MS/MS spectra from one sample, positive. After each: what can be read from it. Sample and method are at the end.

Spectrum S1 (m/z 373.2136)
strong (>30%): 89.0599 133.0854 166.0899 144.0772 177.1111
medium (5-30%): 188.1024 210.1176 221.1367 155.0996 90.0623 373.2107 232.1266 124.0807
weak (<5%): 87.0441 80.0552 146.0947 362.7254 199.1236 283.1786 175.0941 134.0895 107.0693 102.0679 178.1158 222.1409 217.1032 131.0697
Reads as magnesium adduct ion (MgC11H33N4O8+). Confidence 0.58. tR 3.2 min.

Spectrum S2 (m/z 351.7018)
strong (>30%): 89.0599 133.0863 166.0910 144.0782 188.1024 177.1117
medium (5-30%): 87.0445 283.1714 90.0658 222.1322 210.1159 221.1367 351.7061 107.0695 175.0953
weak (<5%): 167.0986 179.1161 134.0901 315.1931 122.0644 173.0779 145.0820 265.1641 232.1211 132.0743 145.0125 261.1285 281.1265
Low-mass fragments fit 133.0863 C6H13O3+, 107.0695 C4H11O3+, 89.0599 C4H9O2+, 87.0445 C4H7O2+. tR 3.1 min.

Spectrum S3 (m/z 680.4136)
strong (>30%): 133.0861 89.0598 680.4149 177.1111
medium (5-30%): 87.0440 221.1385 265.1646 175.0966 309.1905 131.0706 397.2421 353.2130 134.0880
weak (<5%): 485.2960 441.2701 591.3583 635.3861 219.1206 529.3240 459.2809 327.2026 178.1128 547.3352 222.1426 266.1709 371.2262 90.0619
Ranked ion formulas (unconfirmed): C33H63NO11P+ (score 0.44, explains 91%). Low-mass fragments fit 133.0861 C6H13O3+, 131.0706 C6H11O3+, 89.0598 C4H9O2+, 87.0440 C4H7O2+. tR 3.1 min.

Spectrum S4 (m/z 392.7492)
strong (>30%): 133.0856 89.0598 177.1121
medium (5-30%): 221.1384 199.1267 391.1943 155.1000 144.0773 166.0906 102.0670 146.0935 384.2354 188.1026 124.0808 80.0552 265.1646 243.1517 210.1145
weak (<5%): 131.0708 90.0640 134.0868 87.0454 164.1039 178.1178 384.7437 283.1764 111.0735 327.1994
Low-mass fragments fit 133.0856 C6H13O3+, 89.0598 C4H9O2+. tR 3.2 min.

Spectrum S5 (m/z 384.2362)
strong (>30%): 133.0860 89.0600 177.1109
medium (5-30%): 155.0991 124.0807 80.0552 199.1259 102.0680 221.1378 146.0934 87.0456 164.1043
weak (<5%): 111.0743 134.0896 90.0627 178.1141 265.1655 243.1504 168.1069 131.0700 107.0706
Ion formula probably C20H34NO6+. A better scan would help confirm this. Confidence 0.84. tR 3.2 min.
Annotated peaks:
m/z 89.0600 C4H9O2+
m/z 133.0860 C6H13O3+
m/z 177.1109 C8H17O4+
m/z 221.1378 C10H21O5+

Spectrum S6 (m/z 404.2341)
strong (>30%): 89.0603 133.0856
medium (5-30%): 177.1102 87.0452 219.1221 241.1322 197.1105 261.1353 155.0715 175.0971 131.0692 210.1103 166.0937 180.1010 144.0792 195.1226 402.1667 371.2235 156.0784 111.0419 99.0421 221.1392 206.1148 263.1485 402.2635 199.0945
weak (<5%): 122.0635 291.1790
Low-mass fragments fit 133.0856 C6H13O3+, 89.0603 C4H9O2+. tR 3.2 min.

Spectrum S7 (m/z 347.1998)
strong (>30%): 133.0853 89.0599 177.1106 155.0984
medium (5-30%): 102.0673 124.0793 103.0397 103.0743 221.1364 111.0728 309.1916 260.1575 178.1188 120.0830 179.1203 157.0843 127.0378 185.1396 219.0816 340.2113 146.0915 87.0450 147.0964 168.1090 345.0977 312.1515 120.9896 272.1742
Low-mass fragments fit 146.0915 C5H12N3O2+, 89.0599 C4H9O2+. tR 3.1 min.

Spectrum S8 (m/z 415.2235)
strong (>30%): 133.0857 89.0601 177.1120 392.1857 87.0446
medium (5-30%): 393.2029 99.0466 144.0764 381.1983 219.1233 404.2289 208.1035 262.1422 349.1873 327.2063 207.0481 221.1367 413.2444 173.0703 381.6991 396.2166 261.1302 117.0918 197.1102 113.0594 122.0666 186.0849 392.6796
Low-mass fragments fit 144.0764 C5H10N3O2+, 133.0857 C6H13O3+, 113.0594 C6H9O2+, 89.0601 C4H9O2+, 87.0446 C4H7O2+. tR 3.2 min.

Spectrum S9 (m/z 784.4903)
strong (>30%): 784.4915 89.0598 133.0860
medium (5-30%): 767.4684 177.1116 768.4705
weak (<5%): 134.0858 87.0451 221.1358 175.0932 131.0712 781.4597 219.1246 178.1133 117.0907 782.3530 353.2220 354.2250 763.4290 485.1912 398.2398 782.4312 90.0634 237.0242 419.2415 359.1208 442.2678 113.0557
Likely HO-PEG17-OH, OCCOCCOCCOCCOCCOCCOCCOCCOCCOCCOCCOCCOCCOCCOCCOCCOCCO (C34H70O18, [M+NH4]+). A better scan would help confirm this. Confidence 0.78. tR 3.2 min.
Chance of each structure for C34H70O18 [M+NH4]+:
HO-PEG17-OH, OCCOCCOCCOCCOCCOCCOCCOCCOCCOCCOCCOCCOCCOCCOCCOCCOCCO (0.78)
something else (0.22)
Annotated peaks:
m/z 89.0598 C4H9O2+ (*CCOCCO)
m/z 133.0860 C6H13O3+ (*CCOCCOCCO)
m/z 177.1116 C8H17O4+ (*CCOCCOCCOCCO)
m/z 784.4915 precursor

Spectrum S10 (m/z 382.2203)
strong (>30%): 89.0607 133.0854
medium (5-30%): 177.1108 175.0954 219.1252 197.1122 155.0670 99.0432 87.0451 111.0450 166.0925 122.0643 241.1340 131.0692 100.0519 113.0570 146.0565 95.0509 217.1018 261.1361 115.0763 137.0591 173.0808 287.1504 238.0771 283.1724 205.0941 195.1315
Ion formula probably C20H32NO6+. A better scan would help confirm this. tR 3.1 min.

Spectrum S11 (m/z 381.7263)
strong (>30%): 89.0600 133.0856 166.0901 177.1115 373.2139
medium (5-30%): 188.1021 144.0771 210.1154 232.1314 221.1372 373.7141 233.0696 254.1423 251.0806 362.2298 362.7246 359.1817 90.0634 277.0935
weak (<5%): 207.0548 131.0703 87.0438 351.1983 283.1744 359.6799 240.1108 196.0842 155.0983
Low-mass fragments fit 133.0856 C6H13O3+, 89.0600 C4H9O2+. tR 3.2 min.

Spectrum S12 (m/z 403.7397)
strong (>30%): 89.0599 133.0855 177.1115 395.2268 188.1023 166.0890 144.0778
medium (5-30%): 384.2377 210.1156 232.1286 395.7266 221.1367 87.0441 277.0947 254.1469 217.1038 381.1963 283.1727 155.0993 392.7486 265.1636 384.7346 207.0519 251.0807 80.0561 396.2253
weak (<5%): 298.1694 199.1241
Low-mass fragments fit 133.0855 C6H13O3+, 89.0599 C4H9O2+, 87.0441 C4H7O2+. tR 3.2 min.

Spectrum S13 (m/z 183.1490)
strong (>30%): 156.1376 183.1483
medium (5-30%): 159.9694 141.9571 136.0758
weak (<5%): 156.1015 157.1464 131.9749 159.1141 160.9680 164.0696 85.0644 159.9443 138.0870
Ion C10H19N2O+, likely [M+H]+ of C10H18N2O; structure open. A better scan would help confirm this. Confidence 0.91. tR 3.3 min.
Annotated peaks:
m/z 156.1376 C9H18NO+ (HCN lost)
m/z 183.1483 precursor

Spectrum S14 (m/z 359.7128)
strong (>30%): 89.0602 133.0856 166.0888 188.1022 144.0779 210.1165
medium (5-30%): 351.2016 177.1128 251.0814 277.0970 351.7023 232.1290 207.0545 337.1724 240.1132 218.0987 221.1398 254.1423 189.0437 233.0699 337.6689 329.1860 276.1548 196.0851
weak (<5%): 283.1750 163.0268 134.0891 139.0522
Low-mass fragments fit 133.0856 C6H13O3+, 89.0602 C4H9O2+. tR 3.1 min.

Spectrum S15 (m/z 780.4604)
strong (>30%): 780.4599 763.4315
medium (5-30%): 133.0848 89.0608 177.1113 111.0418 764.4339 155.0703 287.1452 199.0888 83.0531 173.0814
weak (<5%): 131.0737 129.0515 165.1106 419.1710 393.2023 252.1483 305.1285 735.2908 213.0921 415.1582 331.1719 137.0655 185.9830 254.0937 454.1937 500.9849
Precursor loses NH3 to 763.4315. Low-mass fragments fit 155.0703 C8H11O3+. tR 3.1 min.

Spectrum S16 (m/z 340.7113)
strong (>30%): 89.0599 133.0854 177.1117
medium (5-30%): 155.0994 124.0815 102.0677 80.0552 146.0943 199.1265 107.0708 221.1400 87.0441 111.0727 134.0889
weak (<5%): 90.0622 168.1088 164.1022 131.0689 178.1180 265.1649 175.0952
Low-mass fragments fit 107.0708 C4H11O3+, 89.0599 C4H9O2+, 87.0441 C4H7O2+. tR 3.1 min.

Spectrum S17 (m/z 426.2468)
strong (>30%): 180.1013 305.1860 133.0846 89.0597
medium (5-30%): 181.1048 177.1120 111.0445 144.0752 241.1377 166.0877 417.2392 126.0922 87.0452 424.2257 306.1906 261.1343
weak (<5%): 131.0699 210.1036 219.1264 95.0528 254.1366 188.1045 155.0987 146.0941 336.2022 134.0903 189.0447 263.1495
Low-mass fragments fit 111.0445 C6H7O2+, 89.0597 C4H9O2+. tR 3.3 min.

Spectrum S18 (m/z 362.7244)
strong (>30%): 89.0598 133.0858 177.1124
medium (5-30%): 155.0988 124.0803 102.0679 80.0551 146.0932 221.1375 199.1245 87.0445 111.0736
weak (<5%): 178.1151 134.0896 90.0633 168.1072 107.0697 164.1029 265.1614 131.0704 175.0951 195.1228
Low-mass fragments fit 133.0858 C6H13O3+, 89.0598 C4H9O2+, 87.0445 C4H7O2+. tR 3.2 min.

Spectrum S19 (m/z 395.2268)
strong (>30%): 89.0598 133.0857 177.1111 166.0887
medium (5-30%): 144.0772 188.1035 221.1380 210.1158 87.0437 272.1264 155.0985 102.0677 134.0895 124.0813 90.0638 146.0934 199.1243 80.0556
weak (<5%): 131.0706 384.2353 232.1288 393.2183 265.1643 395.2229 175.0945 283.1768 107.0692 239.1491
Reads as magnesium adduct ion (MgC18H33N3O5+). Confidence 0.52. tR 3.2 min.

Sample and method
Sample origin: Homo sapiens
MS platform: maXis
Study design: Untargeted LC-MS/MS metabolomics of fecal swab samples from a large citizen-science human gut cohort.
Clinical group: healthy
Extract: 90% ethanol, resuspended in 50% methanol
Material: feces
Dataset: AmericanGut3K dataset
